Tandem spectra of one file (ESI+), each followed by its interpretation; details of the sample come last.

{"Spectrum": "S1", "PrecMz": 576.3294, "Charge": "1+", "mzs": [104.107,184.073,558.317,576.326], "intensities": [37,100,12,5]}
C28H51NO9P+; most likely C28H50NO9P as [M+H]+. No structure assigned. Likely class: Glycerophospholipids. Confidence 0.95. tR 360 s.

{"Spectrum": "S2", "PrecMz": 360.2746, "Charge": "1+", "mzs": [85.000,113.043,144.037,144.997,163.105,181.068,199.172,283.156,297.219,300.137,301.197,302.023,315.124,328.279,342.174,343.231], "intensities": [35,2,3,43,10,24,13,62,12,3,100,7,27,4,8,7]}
The ion is C19H38NO5+. This scan alone may not settle the call. Some main peaks are unassigned, so the spectrum may be mixed. tR 379 s.

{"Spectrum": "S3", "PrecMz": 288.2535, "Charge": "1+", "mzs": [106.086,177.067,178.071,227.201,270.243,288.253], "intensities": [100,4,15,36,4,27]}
Likely Lauryl diethanolamide, CCCCCCCCCCCC(=O)N(CCO)CCO or a close isomer (C16H33NO3, [M+H]+). Confidence 0.83. tR 385 s.
Ranked candidates for C16H33NO3 [M+H]+: Lauryl diethanolamide, CCCCCCCCCCCC(=O)N(CCO)CCO: 0.43; none of these: 0.57

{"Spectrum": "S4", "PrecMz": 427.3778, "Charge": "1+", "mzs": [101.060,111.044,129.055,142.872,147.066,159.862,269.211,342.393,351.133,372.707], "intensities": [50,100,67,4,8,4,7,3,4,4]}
C26H51O4+; most likely C26H50O4 as [M+H]+. No structure assigned. Likely class: Fatty Acyls. Confidence 0.99. tR 412 s.
Ranked candidates for C26H50O4 [M+H]+: bis(8-methylnonyl) hexanedioate, CC(C)CCCCCCCOC(=O)CCCCC(=O)OCCCCCCCC(C)C: 0.21; didecyl hexanedioate, CCCCCCCCCCOC(=O)CCCCC(=O)OCCCCCCCCCC: 0.08; bis(5-methyl-2-propan-2-ylhexyl) hexanedioate, CC(C)CCC(COC(=O)CCCCC(=O)OCC(CCC(C)C)C(C)C)C(C)C: 0.03; none of these: 0.68

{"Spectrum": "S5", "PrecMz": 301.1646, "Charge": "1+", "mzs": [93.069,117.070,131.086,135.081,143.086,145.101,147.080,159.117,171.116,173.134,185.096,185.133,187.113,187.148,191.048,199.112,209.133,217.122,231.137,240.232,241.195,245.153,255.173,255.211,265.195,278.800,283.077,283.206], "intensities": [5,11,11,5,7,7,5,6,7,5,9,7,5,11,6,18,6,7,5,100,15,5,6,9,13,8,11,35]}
Ion formula probably C15H25O6+. This spectrum alone may not be enough to confirm it. tR 414 s.

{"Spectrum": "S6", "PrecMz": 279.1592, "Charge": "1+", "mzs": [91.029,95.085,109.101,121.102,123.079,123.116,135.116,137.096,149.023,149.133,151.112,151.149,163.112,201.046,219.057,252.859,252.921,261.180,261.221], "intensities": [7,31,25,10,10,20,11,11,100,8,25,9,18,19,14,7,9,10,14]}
C16H23O4+; most likely C16H22O4 as [M+H]+. No structure assigned. Confidence 0.88. tR 417 s.

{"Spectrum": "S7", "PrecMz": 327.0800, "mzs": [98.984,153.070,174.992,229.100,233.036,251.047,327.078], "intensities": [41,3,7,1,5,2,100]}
Ion formula probably C11H16N2NaO8+. This spectrum alone may not be enough to confirm it. Confidence 0.57. tR 420 s.
Ranked candidates for C11H16N2O8 [M+Na]+: spaglumic acid, CC(=O)NC(CC(=O)O)C(=O)NC(CCC(=O)O)C(=O)O: 0.08; CC(=O)NC(CC(=O)NC(CCC(=O)O)C(=O)O)C(=O)O: 0.05; none of these: 0.87

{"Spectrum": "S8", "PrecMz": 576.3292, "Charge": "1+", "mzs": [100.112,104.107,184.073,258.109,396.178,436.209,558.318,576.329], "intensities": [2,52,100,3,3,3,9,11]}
C28H51NO9P+; most likely C28H50NO9P as [M+H]+. No structure assigned. Confidence 0.94. tR 423 s.

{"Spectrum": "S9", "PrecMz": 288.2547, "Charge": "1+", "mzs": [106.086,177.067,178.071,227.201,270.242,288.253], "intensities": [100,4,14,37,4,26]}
Likely Lauryl diethanolamide, CCCCCCCCCCCC(=O)N(CCO)CCO or a close isomer (C16H33NO3, [M+H]+). Confidence 0.83. tR 444 s.
Ranked candidates for C16H33NO3 [M+H]+: Lauryl diethanolamide, CCCCCCCCCCCC(=O)N(CCO)CCO: 0.43; none of these: 0.57

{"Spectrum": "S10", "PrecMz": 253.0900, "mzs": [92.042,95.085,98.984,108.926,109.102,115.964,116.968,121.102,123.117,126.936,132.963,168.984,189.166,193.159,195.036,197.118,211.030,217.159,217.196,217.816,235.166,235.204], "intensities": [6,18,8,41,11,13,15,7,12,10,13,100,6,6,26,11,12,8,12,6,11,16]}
By mass alone: 123.117 C9H15+, 109.102 C8H13+, 95.085 C7H11+. No formula scored well. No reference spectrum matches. tR 446 s.

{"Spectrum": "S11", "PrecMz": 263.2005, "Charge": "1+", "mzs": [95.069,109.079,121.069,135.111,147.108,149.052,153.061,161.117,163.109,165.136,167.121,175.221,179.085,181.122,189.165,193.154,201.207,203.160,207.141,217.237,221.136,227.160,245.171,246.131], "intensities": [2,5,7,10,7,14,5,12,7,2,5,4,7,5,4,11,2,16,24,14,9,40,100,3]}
The ion is C17H27O2+. This scan alone may not settle the call. Some main peaks are unassigned, so the spectrum may be mixed. tR 457 s.

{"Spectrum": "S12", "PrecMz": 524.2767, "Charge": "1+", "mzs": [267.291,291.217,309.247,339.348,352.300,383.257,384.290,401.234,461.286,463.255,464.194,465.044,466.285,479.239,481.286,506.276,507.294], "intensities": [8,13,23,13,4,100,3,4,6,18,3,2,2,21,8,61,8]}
Precursor loses C2H8NO4P to 383.257. The ion is C27H43NO7P+. This scan alone may not settle the call. tR 468 s.

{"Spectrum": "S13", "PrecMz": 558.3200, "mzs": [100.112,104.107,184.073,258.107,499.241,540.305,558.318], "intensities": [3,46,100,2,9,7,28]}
Tentatively the lipid LPC 20:5;O (C28H48NO8P, [M+H]+). Confidence 0.65. tR 476 s.

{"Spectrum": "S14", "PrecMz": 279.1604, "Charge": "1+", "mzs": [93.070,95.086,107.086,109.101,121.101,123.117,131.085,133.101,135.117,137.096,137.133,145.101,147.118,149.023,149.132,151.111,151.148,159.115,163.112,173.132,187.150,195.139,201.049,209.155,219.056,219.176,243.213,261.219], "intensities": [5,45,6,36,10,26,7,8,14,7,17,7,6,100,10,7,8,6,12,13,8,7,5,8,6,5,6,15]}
C16H23O4+; most likely C16H22O4 as [M+H]+. No structure assigned. Likely class: Benzene and substituted derivatives. Confidence 0.95. tR 481 s.
Ranked candidates for C16H22O4 [M+H]+: Dibutyl phthalate, CCCCOC(=O)c1ccccc1C(=O)OCCCC: 0.30; Diisobutyl phthalate, CC(C)COC(=O)c1ccccc1C(=O)OCC(C)C: 0.10; MEHP, CCCCC(CC)COC(=O)c1ccccc1C(=O)O: 0.04; none of these: 0.56

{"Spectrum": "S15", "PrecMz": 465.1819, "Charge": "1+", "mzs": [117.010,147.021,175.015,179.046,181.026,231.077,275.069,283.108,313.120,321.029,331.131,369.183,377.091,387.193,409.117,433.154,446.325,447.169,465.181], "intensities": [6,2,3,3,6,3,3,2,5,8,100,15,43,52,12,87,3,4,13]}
Ranked ion formulas (unconfirmed): C20H35O8P2+ 0.15. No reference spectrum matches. tR 485 s.

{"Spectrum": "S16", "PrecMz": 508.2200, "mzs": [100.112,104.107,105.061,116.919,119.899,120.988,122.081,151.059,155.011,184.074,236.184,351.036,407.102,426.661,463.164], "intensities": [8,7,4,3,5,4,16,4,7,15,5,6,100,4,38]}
Precursor loses C2H7N to 463.164. By mass alone: 122.081 C4H12NO3+, 104.107 C5H14NO+, 100.112 C6H14N+. No formula scored well. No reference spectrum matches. tR 509 s.

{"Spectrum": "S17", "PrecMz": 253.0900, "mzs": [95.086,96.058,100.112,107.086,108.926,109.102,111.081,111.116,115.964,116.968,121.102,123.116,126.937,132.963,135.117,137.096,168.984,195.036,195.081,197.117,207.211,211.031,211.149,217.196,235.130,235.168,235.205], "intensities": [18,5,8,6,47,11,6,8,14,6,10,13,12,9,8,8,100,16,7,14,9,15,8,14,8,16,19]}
By mass alone: 123.116 C9H15+, 109.102 C8H13+, 95.086 C7H11+. No formula scored well. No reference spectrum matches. tR 530 s.

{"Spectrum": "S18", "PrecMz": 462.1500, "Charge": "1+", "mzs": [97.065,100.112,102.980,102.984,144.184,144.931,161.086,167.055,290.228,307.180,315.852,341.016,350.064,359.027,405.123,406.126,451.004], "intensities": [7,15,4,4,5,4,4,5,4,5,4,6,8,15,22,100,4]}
By mass alone: 100.112 C6H14N+, 97.065 C6H9O+. Ranked ion formulas (unconfirmed): C21H24N3O9+ 0.51. Top candidate: [M+H]+ of C21H23N3O9. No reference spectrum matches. tR 536 s.

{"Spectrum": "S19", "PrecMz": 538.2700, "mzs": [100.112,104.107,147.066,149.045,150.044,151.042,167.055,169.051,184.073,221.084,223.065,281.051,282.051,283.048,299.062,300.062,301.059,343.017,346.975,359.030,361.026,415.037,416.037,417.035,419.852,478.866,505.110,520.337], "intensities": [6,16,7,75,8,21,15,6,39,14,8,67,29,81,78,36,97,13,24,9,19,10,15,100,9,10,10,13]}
By mass alone: 104.107 C5H14NO+, 100.112 C6H14N+. Commonly read as 104.107 (choline), though other structures fit. No formula scored well. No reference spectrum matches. tR 539 s.

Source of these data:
Sample origin: Mus musculus
Mass spectrometer: LTQ Orbitrap Velos
Study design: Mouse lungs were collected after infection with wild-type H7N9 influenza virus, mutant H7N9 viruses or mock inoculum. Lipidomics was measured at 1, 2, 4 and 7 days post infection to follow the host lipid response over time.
Run details: method: lipidomics LC-MS/MS positive mode, LTQ Orbitrap Velos; material: lung; time: 1 days
Data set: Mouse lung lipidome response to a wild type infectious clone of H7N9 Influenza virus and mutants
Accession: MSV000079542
